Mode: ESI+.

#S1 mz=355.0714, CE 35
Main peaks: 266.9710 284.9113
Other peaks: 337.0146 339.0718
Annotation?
Likely inorganic or metal-containing ion. Confidence 0.65. RT 0.8 min.

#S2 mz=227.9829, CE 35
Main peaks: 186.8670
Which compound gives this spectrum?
Likely inorganic or metal-containing ion. A better scan would help confirm this. Confidence 0.78. RT 7.8 min.

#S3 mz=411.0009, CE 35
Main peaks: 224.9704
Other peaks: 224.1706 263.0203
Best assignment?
Likely inorganic or metal-containing ion. Confidence 0.65. RT 11.8 min.

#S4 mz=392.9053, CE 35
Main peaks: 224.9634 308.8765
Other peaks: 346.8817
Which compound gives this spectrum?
Likely inorganic or metal-containing ion. Confidence 0.65. RT 11.8 min.

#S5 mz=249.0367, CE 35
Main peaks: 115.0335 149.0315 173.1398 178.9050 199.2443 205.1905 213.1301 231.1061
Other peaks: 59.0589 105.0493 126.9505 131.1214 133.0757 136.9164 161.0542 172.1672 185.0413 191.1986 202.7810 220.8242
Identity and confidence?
No confident match or formula. RT 13.8 min.

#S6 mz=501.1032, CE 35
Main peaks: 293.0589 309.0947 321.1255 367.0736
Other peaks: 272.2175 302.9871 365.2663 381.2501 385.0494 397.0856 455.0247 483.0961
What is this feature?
No annotation. RT 16.4 min.

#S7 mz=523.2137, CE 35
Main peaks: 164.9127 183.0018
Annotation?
Ranked ion formulas (unconfirmed): C21H35N2O13+, score 0.19. RT 17.7 min.

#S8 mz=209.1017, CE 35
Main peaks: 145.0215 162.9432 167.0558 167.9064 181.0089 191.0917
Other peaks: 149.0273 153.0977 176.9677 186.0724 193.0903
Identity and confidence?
Mass differences fit H2O to 191.0917, C3H6 to 167.0558. RT 18.1 min.

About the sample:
Listed for the study as a whole: Petroselinum crispum, blank sample
Acquired on: LTQ-FT (Thermo Fisher Scientific)
Run details: cultivar: Paramount; organism: Petroselinum crispum; treatment: cultivation shelf grown, 15N labeled
Study: LC-MS analysis of parsley
Accession: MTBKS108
